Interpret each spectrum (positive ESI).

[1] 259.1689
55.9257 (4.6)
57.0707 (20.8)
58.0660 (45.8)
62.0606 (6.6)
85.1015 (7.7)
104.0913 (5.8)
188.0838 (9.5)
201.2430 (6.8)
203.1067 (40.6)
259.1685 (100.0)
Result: Ion formula probably C17H23O2+. Another ion of the same compound would help confirm this. (p = 0.79). tR 2.5 min.
Peaks: m/z 57.0707 C4H9+; m/z 85.1015 C6H13+; m/z 188.0838 C12H12O2+•; m/z 203.1067 C13H15O2+ (C4H8 lost); m/z 259.1685 C17H23O2+ (precursor)

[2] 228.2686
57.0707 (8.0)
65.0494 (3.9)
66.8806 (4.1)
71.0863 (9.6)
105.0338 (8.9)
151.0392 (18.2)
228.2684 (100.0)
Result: The ion is C15H34N+. tR 2.5 min.

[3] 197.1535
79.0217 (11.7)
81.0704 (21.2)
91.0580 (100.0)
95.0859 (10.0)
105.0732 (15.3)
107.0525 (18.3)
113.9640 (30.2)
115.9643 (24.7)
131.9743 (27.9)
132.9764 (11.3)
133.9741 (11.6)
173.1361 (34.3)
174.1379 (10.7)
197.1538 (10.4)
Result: Ion formula probably C12H21O2+. Much of the strong signal is not assigned to this ion. tR 2.5 min.

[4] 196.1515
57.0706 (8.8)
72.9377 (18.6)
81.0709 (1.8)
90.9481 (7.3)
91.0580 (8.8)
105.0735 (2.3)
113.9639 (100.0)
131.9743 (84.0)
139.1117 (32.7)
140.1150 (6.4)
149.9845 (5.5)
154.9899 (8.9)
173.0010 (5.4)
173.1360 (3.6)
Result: No formula scored well. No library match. tR 2.5 min.

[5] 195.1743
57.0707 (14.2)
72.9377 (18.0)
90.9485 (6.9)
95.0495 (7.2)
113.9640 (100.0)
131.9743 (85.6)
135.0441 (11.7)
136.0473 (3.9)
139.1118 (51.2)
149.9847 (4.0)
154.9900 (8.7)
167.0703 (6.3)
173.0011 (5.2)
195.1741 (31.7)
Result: The ion is C13H23O+. A better scan would help confirm this. Much of the strong signal is not assigned to this ion. tR 2.5 min.

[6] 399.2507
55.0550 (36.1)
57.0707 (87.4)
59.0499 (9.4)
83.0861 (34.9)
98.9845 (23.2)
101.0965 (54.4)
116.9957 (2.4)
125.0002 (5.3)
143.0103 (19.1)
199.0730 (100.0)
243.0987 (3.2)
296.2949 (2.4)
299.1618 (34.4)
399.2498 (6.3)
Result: [M+H]+ of C18H39O7P; best candidate, uncertain: Tri(butoxyethyl)phosphate, CCCCOCCOP(=O)(OCCOCCCC)OCCOCCCC. Class: Organic phosphoric acids and derivatives. (p = 0.57). tR 2.6 min.
Peaks: m/z 55.0550 C4H7+; m/z 57.0707 C4H9+; m/z 59.0499 C3H7O+; m/z 83.0861 C6H11+; m/z 98.9845 H4O4P+; m/z 101.0965 C6H13O+; m/z 125.0002 C2H6O4P+; m/z 143.0103 C2H8O5P+; m/z 199.0730 C6H16O5P+; m/z 299.1618 C12H28O6P+; m/z 399.2498 C18H40O7P+ (precursor)
Ranked candidates for C18H39O7P [M+H]+: 0.57 Tri(butoxyethyl)phosphate, CCCCOCCOP(=O)(OCCOCCCC)OCCOCCCC; 0.43 none of these

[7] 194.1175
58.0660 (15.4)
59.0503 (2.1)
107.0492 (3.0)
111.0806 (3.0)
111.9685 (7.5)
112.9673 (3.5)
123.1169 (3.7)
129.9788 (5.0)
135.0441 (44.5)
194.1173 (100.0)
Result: [M]+ of C11H16NO2; a weak lead is (4-carboxyphenyl)methyl-trimethylazanium, C[N+](C)(C)Cc1ccc(C(=O)O)cc1 or something close to it. (p = 0.52). tR 2.6 min.
Peaks: m/z 58.0660 C3H8N+; m/z 107.0492 C7H7O+ (C4H9NO lost); m/z 111.0806 C7H11O+ (C4H5NO lost); m/z 123.1169 C9H15+ (C2HNO2 lost); m/z 135.0441 C8H7O2+ (C3H9N lost); m/z 194.1173 C11H16NO2+ (precursor)
Ranked candidates for C11H16NO2 [M]+: 0.35 (4-carboxyphenyl)methyl-trimethylazanium, C[N+](C)(C)Cc1ccc(C(=O)O)cc1; 0.06 (3-carboxyphenyl)methyl-trimethylazanium, C[N+](C)(C)Cc1cccc(C(=O)O)c1; 0.59 none of these

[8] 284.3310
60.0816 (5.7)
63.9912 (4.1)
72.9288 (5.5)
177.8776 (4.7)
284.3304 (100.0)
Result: The ion is C19H42N+. tR 2.6 min.

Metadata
Species named by the depositors: Rattus norvegicus
Acquired on: Q Exactive
Method: wash method
Dataset: ONR Primary - Stool and Plasma
Tags: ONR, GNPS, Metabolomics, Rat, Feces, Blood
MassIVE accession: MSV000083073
